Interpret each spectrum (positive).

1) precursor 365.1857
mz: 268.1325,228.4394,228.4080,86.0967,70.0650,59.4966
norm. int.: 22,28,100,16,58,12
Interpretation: Composition C22H25N2O3+; not identified further. This scan alone may not settle the call. Some main peaks are unassigned, so the spectrum may be mixed. Eluted at 0.8 min. Collision energy 50.

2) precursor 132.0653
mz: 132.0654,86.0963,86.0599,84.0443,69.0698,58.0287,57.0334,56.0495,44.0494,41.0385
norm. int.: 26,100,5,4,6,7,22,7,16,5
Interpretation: Composition C5H10NO3+; not identified further. Some main peaks are unassigned, so the spectrum may be mixed. The spectrum may be mixed. Eluted at 0.9 min. Collision energy 50.

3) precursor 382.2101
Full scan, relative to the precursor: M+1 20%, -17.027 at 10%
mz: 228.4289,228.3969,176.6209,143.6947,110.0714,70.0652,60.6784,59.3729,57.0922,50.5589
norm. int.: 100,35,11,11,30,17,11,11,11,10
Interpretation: Composition C17H33KN3O4+; not identified further. This ion alone may not settle the call. Some main peaks are unassigned, so the spectrum may be mixed. Eluted at 0.9 min. Collision energy 50.

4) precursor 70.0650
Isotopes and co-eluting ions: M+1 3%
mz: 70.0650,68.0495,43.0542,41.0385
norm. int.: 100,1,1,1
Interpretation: Composition C4H8N+; not identified further. Eluted at 0.9 min. Collision energy 50.
Assigned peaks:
  70.0650 C4H8N+ precursor
  43.0542 C3H7+ (HCN lost)
  41.0385 C3H5+ (CH3N lost)

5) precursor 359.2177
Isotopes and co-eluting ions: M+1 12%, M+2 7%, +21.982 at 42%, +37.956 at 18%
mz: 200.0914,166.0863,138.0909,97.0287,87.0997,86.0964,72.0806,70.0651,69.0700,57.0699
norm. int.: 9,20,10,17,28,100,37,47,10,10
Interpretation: Ion C17H31N2O6+, likely [M+H]+ of C17H30N2O6; structure open. This scan alone may not settle the call. Eluted at 0.8 min. Collision energy 50.
Assigned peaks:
  200.0914 C9H14NO4+
  166.0863 C9H12NO2+
  138.0909 C8H12NO+
  97.0287 C5H5O2+
  86.0964 C5H12N+
  72.0806 C4H10N+
  70.0651 C4H8N+
  69.0700 C5H9+
  57.0699 C4H9+

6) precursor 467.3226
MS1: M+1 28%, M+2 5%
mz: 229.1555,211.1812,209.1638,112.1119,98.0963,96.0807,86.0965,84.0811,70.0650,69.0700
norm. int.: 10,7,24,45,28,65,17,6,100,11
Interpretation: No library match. Ranked ion formulas (unconfirmed): C24H43N4O5+ (score 0.78, explains 72%). The first would be C24H42N4O5 as [M+H]+. Assuming C24H43N4O5+: assigned ions: 229.1555 C11H21N2O3+, 211.1812 C12H23N2O+, 209.1638 C12H21N2O+, 112.1119 C7H14N+, 98.0963 C6H12N+, 96.0807 C6H10N+, 86.0965 C5H12N+, 84.0811 C5H10N+, 70.0650 C4H8N+, 69.0700 C5H9+. Eluted at 0.8 min. Collision energy 50.

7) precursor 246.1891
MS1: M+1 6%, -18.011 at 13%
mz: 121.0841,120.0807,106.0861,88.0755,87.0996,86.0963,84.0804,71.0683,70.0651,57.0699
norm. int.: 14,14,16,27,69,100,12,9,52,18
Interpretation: Composition C12H25N2O3+; not identified further. The selected precursor is its M+1 isotope peak. Eluted at 0.9 min. Collision energy 50.

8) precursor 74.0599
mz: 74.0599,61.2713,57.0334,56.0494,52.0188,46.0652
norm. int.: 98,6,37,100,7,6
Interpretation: Ion C3H8NO+, likely [M+H]+ of C3H7NO; structure open. Eluted at 0.8 min. Collision energy 50.
Ranked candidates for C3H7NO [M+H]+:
  Aminoacetone, CC(=O)CN 39%
  Propanamide, CCC(N)=O 9%
  2-aminoprop-2-en-1-ol, C=C(N)CO 3%
  none of these 49%
Assigned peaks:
  74.0599 C3H8NO+ precursor
  57.0334 C3H5O+ (NH3 lost)
  56.0494 C3H6N+ (H2O lost)
  46.0652 C2H8N+ (CO lost)

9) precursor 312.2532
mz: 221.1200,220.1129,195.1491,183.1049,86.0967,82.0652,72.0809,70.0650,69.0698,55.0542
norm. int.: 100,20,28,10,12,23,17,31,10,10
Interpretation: Composition C18H34NO3+; not identified further. This scan alone may not settle the call. The spectrum may be mixed. Eluted at 0.8 min. Collision energy 50.

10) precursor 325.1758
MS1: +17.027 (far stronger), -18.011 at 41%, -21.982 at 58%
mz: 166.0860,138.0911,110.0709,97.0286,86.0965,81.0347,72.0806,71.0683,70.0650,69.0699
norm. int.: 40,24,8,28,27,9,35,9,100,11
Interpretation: Ion C16H25N2O5+, likely [M+H]+ of C16H24N2O5; structure open. Class: Carboxylic acids and derivatives. Eluted at 0.8 min. Collision energy 50.
Assigned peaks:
  166.0860 C9H12NO2+
  138.0911 C8H12NO+
  97.0286 C5H5O2+
  86.0965 C5H12N+
  72.0806 C4H10N+
  70.0650 C4H8N+
  69.0699 C5H9+

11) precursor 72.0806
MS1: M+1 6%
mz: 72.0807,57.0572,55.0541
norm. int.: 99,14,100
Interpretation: Composition C4H10N+; not identified further. Eluted at 0.9 min. Collision energy 50.
Assigned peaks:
  72.0807 C4H10N+ precursor
  55.0541 C4H7+ (NH3 lost)

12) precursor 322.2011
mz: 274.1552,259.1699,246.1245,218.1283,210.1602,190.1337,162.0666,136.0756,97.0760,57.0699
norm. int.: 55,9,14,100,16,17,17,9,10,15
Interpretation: Composition C18H28NO4+; not identified further. This scan alone may not settle the call. The spectrum may be mixed. Eluted at 0.8 min. Collision energy 50.

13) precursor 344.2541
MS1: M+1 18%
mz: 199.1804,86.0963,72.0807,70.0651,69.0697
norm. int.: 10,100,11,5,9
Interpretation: Tentatively Leu-Ile-Val, CCC(C)C(NC(=O)C(N)CC(C)C)C(=O)NC(C(=O)O)C(C)C or a related isomer (C17H33N3O4, [M+H]+). Eluted at 0.9 min. Collision energy 50.
Ranked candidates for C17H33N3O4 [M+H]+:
  Ile-Ile-Val, CCC(C)C(N)C(=O)NC(C(=O)NC(C(=O)O)C(C)C)C(C)CC 18%
  Leu-Ile-Val, CCC(C)C(NC(=O)C(N)CC(C)C)C(=O)NC(C(=O)O)C(C)C 7%
  Ile-Leu-Val, CCC(C)C(N)C(=O)NC(CC(C)C)C(=O)NC(C(=O)O)C(C)C 7%
  Leu-Leu-Val, CC(C)CC(N)C(=O)NC(CC(C)C)C(=O)NC(C(=O)O)C(C)C 5%
  none of these 63%
Assigned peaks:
  199.1804 C11H23N2O+
  86.0963 C5H12N+
  72.0807 C4H10N+
  70.0651 C4H8N+
  69.0697 C5H9+

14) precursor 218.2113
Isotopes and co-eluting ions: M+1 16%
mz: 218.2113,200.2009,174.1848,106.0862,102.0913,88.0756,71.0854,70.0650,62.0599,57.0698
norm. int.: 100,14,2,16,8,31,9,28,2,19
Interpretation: [M+H]+ of C12H27NO2; best candidate, uncertain: 2-[2-hydroxyethyl(octyl)amino]ethanol, CCCCCCCCN(CCO)CCO. Class: Organonitrogen compounds. Eluted at 0.9 min. Collision energy 50.
Ranked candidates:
  2-[2-hydroxyethyl(octyl)amino]ethanol, CCCCCCCCN(CCO)CCO as [M+H]+ 60%
  Dodecanoic acid, CCCCCCCCCCCC(=O)O as [M+NH4]+ 7%
  none of these 33%
Assigned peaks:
  218.2113 C12H28NO2+ precursor
  200.2009 C12H26NO+ (H2O lost)
  174.1848 C10H24NO+ (C2H4O lost)
  106.0862 C4H12NO2+
  102.0913 C5H12NO+
  88.0756 C4H10NO+
  71.0854 C5H11+
  70.0650 C4H8N+
  62.0599 C2H8NO+
  57.0698 C4H9+

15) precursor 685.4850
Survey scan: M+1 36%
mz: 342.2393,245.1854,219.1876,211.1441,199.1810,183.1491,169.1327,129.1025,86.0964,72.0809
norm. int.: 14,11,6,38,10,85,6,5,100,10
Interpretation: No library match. Ranked ion formulas (unconfirmed): C34H65N6O8+ (score 0.36, explains 83%). Low-mass fragments fit 129.1025 C6H13N2O+, 86.0964 C5H12N+, 72.0809 C4H10N+. Eluted at 0.9 min. Collision energy 50.

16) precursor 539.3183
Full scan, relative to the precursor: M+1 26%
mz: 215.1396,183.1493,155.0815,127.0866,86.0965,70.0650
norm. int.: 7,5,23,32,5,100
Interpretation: Tentatively CCC(C)C(NC(=O)C1CCCN1C(=O)CN)C(=O)NCC(=O)N1CCCC1C(=O)NC(C(=O)O)C(C)C or a related isomer (C25H42N6O7, [M+H]+). Class: Polypeptides. Eluted at 0.9 min. Collision energy 50.
Ranked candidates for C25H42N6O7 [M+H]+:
  CCC(C)C(NC(=O)C1CCCN1C(=O)CN)C(=O)NCC(=O)N1CCCC1C(=O)NC(C(=O)O)C(C)C 18%
  CC(C)CC(NC(=O)C1CCCN1C(=O)CN)C(=O)NCC(=O)N1CCCC1C(=O)NC(C(=O)O)C(C)C (in silico) 5%
  none of these 77%
Assigned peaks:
  215.1396 C10H19N2O3+
  183.1493 C10H19N2O+
  155.0815 C7H11N2O2+
  127.0866 C6H11N2O+
  86.0965 C5H12N+
  70.0650 C4H8N+

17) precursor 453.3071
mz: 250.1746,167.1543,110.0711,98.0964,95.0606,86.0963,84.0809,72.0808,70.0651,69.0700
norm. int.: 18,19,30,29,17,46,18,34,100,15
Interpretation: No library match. Ranked ion formulas (unconfirmed): C23H41N4O5+ (score 0.47, explains 88%). Low-mass fragments fit 167.1543 C10H19N2+, 110.0711 C5H8N3+, 98.0964 C6H12N+, 95.0606 C5H7N2+, 86.0963 C5H12N+, 84.0809 C5H10N+, 72.0808 C4H10N+, 70.0651 C4H8N+, 69.0700 C5H9+. The spectrum may be mixed. Eluted at 0.8 min. Collision energy 50.

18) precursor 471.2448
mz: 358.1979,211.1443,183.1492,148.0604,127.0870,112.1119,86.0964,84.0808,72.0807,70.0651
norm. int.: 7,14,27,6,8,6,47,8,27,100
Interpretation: Ion C21H35N4O8+, likely [M+H]+ of C21H34N4O8; structure open. The spectrum may be mixed. Eluted at 0.9 min. Collision energy 50.
Ranked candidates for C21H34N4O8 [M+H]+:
  CCC(C)C(NC(=O)C1CCC(=O)N1)C(=O)NC(C(=O)NC(CCC(=O)O)C(=O)O)C(C)C (in silico) 15%
  CC(C)CC(NC(=O)C1CCC(=O)N1)C(=O)NC(C(=O)NC(CCC(=O)O)C(=O)O)C(C)C (in silico) 3%
  none of these 82%
Assigned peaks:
  358.1979 C16H28N3O6+
  211.1443 C11H19N2O2+
  183.1492 C10H19N2O+
  148.0604 C5H10NO4+
  127.0870 C6H11N2O+
  112.1119 C7H14N+
  86.0964 C5H12N+
  84.0808 C5H10N+
  72.0807 C4H10N+
  70.0651 C4H8N+

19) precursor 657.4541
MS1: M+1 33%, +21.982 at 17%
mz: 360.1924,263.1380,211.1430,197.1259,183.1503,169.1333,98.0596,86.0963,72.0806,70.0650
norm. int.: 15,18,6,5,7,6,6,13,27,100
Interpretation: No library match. Ranked ion formulas (unconfirmed): C32H61N6O8+ (score 0.15, explains 72%). Low-mass fragments fit 169.1333 C9H17N2O+, 98.0596 C5H8NO+, 86.0963 C5H12N+, 72.0806 C4H10N+, 70.0650 C4H8N+. Eluted at 0.9 min. Collision energy 50.

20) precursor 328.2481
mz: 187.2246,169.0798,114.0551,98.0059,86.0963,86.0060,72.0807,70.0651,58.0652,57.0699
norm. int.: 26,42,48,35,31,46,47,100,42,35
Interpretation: Ion C18H34NO4+, likely [M+H]+ of C18H33NO4; structure open. The spectrum may be mixed. Eluted at 0.8 min. Collision energy 50.
Assigned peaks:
  114.0551 C5H8NO2+
  86.0963 C5H12N+
  72.0807 C4H10N+
  70.0651 C4H8N+
  58.0652 C3H8N+
  57.0699 C4H9+

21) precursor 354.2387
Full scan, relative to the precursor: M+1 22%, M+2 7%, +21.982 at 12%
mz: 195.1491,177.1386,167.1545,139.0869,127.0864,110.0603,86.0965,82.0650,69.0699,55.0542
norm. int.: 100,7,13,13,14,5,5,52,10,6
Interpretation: Ion C18H32N3O4+, likely [M+H]+ of C18H31N3O4; structure open. Class: Carboxylic acids and derivatives. Eluted at 0.8 min. Collision energy 50.
Assigned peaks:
  195.1491 C11H19N2O+
  177.1386 C11H17N2+
  167.1545 C10H19N2+
  139.0869 C7H11N2O+
  127.0864 C6H11N2O+
  110.0603 C6H8NO+
  86.0965 C5H12N+
  82.0650 C5H8N+
  69.0699 C5H9+
  55.0542 C4H7+

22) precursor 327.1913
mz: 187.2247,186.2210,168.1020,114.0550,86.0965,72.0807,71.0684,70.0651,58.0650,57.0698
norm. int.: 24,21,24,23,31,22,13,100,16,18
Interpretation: Tentative composition C16H27N2O5+. The spectrum may be mixed. Eluted at 0.8 min. Collision energy 50.
Assigned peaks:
  168.1020 C9H14NO2+
  114.0550 C5H8NO2+
  86.0965 C5H12N+
  72.0807 C4H10N+
  70.0651 C4H8N+
  58.0650 C3H8N+
  57.0698 C4H9+

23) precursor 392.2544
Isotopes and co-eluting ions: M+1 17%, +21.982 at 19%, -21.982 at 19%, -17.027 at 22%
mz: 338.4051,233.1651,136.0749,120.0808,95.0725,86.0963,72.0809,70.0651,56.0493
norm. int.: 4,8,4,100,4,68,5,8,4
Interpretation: Tentatively Phe-Leu-Ile, CCC(C)C(NC(=O)C(CC(C)C)NC(=O)C(N)Cc1ccccc1)C(=O)O or a related isomer (C21H33N3O4, [M+H]+). Class: Polypeptides. Eluted at 0.9 min. Collision energy 50.
Assigned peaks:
  233.1651 C14H21N2O+
  136.0749 C8H10NO+
  120.0808 C8H10N+
  86.0963 C5H12N+
  72.0809 C4H10N+
  70.0651 C4H8N+
  56.0493 C3H6N+

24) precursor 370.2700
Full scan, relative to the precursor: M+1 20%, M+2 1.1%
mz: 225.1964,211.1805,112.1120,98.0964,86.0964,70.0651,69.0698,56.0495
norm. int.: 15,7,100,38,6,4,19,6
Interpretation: Ion C19H36N3O4+, likely [M+H]+ of C19H35N3O4; structure open. Eluted at 0.8 min. Collision energy 50.
Assigned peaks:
  225.1964 C13H25N2O+
  211.1805 C12H23N2O+
  112.1120 C7H14N+
  98.0964 C6H12N+
  86.0964 C5H12N+
  70.0651 C4H8N+
  69.0698 C5H9+
  56.0495 C3H6N+

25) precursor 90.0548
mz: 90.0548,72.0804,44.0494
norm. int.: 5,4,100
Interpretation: Ion C3H8NO2+, likely [M+H]+ of C3H7NO2; structure open. Eluted at 0.9 min. Collision energy 50.
Ranked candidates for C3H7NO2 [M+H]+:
  Alanine, CC(N)C(=O)O 34%
  Sarcosine, CNCC(=O)O 4%
  beta-Alanine, NCCC(=O)O 3%
  none of these 59%
Assigned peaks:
  90.0548 C3H8NO2+ precursor
  44.0494 C2H6N+ (CH2O2 lost)

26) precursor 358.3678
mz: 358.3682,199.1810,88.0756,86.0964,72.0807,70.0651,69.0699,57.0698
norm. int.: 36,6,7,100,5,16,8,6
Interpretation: Composition C22H48NO2+; not identified further. This scan alone may not settle the call. The spectrum may be mixed. Eluted at 0.9 min. Collision energy 50.
Assigned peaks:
  358.3682 C22H48NO2+ precursor
  88.0756 C4H10NO+
  86.0964 C5H12N+
  72.0807 C4H10N+
  70.0651 C4H8N+
  69.0699 C5H9+
  57.0698 C4H9+

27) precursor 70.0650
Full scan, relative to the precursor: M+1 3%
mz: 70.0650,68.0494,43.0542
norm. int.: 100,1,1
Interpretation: Composition C4H8N+; not identified further. Eluted at 0.8 min. Collision energy 50.

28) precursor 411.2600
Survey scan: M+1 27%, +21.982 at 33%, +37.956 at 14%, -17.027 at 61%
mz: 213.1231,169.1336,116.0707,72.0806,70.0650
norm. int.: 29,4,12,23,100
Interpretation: Tentatively CC(C)C(N)C(=O)NC(C(=O)N1CCCC1C(=O)N1CCCC1C(=O)O)C(C)C or a related isomer (C20H34N4O5, [M+H]+). Class: Polypeptides. Eluted at 0.9 min. Collision energy 50.
Ranked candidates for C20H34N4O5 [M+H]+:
  CC(C)C(N)C(=O)NC(C(=O)N1CCCC1C(=O)N1CCCC1C(=O)O)C(C)C 48%
  none of these 52%
Assigned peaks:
  213.1231 C10H17N2O3+
  169.1336 C9H17N2O+
  116.0707 C5H10NO2+
  72.0806 C4H10N+
  70.0650 C4H8N+

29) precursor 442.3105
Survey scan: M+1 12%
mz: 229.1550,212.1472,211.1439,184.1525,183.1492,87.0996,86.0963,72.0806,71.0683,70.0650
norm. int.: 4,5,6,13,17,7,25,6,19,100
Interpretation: Ion C22H41N4O5+, likely [M+H]+ of C22H40N4O5; structure open. The selected precursor is its M+1 isotope peak. Eluted at 0.9 min. Collision energy 50.

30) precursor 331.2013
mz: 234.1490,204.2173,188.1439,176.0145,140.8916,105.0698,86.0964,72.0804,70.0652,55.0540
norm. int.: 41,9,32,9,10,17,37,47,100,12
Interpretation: Composition C19H27N2O3+; not identified further. Class: Carboxylic acids and derivatives. This scan alone may not settle the call. Eluted at 0.8 min. Collision energy 50.
Assigned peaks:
  234.1490 C14H20NO2+ (C5H7NO lost)
  188.1439 C13H18N+
  105.0698 C8H9+
  86.0964 C5H12N+
  72.0804 C4H10N+
  70.0652 C4H8N+
  55.0540 C4H7+

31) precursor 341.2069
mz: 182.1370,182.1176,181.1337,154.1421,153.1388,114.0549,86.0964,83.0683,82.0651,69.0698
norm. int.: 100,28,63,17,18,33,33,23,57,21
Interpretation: Tentative composition C17H29N2O5+. This ion alone may not settle the call. The spectrum may be mixed. Eluted at 0.8 min. Collision energy 50.
Assigned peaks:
  182.1176 C10H16NO2+
  181.1337 C10H17N2O+
  153.1388 C9H17N2+
  114.0549 C5H8NO2+
  86.0964 C5H12N+
  82.0651 C5H8N+
  69.0698 C5H9+

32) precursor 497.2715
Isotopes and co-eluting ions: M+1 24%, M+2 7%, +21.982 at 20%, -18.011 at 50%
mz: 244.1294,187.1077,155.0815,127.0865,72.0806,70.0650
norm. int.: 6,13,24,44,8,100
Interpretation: Tentatively CC(NC(=O)C1CCCN1C(=O)CNC(=O)C(NC(=O)C1CCCN1C(=O)CN)C(C)C)C(=O)O or a related isomer (C22H36N6O7, [M+H]+). Class: Polypeptides. Eluted at 0.9 min. Collision energy 50.
Ranked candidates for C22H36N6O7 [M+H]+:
  CC(NC(=O)C1CCCN1C(=O)CNC(=O)C(NC(=O)C1CCCN1C(=O)CN)C(C)C)C(=O)O 41%
  none of these 59%
Assigned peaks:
  244.1294 C10H18N3O4+
  187.1077 C8H15N2O3+
  155.0815 C7H11N2O2+
  127.0865 C6H11N2O+
  72.0806 C4H10N+
  70.0650 C4H8N+

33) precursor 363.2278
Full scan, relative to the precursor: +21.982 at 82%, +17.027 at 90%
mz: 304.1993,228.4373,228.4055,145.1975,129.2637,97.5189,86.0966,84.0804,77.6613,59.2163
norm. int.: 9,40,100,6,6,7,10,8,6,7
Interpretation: Tentative composition C20H31N2O4+. Some main peaks are unassigned, so the spectrum may be mixed. Eluted at 0.9 min. Collision energy 50.

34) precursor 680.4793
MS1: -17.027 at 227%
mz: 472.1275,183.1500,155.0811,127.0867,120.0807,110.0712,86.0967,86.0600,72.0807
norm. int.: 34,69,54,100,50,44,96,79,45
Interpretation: Tentative composition C42H67NO4P+. This scan alone may not settle the call. Eluted at 0.8 min. Collision energy 50.

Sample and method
Organism or sample type: Escherichia coli
Acquired on: Thermo Orbitrap Exploris 240
Sample metadata: dose: 4x MIC; time: 4 h; strain: clinical isolate; material: culture supernatant
Dataset: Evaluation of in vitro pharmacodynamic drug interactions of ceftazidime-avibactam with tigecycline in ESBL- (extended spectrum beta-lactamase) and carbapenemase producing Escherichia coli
